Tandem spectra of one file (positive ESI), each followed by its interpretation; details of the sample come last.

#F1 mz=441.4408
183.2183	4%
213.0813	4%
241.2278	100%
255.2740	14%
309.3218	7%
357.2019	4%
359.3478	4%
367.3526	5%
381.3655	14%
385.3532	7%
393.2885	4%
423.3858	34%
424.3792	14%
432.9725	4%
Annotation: Best ion formula, uncertain: C27H57N2O2+. Estimated probability 0.66. Retention 24.6 min.
Peak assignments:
- 241.2278 C14H29N2O+

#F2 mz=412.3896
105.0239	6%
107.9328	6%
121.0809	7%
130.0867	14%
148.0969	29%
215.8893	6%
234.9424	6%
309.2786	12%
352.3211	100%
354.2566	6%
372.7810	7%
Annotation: Ranked ion formulas (unconfirmed): C24H50N3O2+ (score 0.29, explains 43%). Fragments with one fitting formula: 148.0969 C6H14NO3+, 130.0867 C6H12NO2+. Retention 24.7 min.

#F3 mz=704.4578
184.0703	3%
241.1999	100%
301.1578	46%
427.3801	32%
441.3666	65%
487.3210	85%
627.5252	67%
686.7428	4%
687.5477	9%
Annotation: Best ion formula, uncertain: C36H66NO12+. A better scan would help confirm this. Some main peaks are unassigned, so the spectrum may be mixed. Retention 24.9 min.

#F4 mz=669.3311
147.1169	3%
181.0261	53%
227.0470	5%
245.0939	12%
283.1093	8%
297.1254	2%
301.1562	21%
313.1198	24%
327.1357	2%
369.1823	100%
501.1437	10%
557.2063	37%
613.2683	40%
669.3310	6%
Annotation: Ranked ion formulas (unconfirmed): C34H55O9P2+ (score 0.18, explains 100%); C41H46N2NaO5+ (score 0.13, explains 100%). Mass differences fit C4H8 to 613.2683. Retention 25.3 min.

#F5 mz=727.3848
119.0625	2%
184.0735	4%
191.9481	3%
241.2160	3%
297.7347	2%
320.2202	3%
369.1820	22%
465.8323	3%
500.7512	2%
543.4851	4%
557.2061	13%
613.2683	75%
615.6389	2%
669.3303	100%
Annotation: Ranked ion formulas (unconfirmed): C32H59N2O16+ (score 0.13, explains 69%). Retention 25.4 min.

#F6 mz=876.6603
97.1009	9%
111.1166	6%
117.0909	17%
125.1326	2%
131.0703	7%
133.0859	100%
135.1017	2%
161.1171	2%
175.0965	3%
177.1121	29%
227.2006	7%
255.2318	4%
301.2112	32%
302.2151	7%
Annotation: [M+NH4]+ of C44H90O15; a weak lead is CCCCCCCCCCCCCCCCOCCOCCOCCOCCOCCOCCOCCOCCOCCOCCOCCOCCOCCOCCO or something close to it. Estimated probability 0.51. Retention 25.4 min.
Chance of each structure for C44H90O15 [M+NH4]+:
- CCCCCCCCCCCCCCCCOCCOCCOCCOCCOCCOCCOCCOCCOCCOCCOCCOCCOCCOCCO 29%
- none of these 71%
Peak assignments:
- 97.1009 C7H13+
- 111.1166 C8H15+
- 117.0909 C6H13O2+
- 131.0703 C6H11O3+
- 133.0859 C6H13O3+
- 177.1121 C8H17O4+
- 227.2006 C14H27O2+

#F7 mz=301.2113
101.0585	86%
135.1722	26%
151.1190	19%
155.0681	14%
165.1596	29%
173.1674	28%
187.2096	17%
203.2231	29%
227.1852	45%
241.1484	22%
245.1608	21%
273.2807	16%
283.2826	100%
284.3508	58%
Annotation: Unknown. Retention 25.5 min.

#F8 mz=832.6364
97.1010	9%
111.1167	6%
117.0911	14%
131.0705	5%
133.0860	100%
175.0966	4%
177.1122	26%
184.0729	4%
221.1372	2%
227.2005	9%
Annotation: [M+NH4]+ of C42H86O14; a weak lead is CCCCCCCCCCCCCCCCOCCOCCOCCOCCOCCOCCOCCOCCOCCOCCOCCOCCOCCO or something close to it. Class: Organooxygen compounds. Estimated probability 0.52. Retention 25.7 min.
Chance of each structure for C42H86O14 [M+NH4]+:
- CCCCCCCCCCCCCCCCOCCOCCOCCOCCOCCOCCOCCOCCOCCOCCOCCOCCOCCO 34%
- none of these 66%
Peak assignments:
- 97.1010 C7H13+
- 111.1167 C8H15+
- 117.0911 C6H13O2+
- 131.0705 C6H11O3+
- 133.0860 C6H13O3+
- 177.1122 C8H17O4+
- 227.2005 C14H27O2+

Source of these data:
Organism or sample type: Homo sapiens
Acquired on: LTQ Orbitrap Velos
Time: 48 h
Material: primary lung fibroblasts
Treatment: mock infection (no virus)
Method: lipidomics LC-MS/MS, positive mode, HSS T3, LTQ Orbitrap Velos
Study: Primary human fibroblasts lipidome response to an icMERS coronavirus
Keywords: omics, lipidomics, MERS-CoV, CoronaMassKB
MassIVE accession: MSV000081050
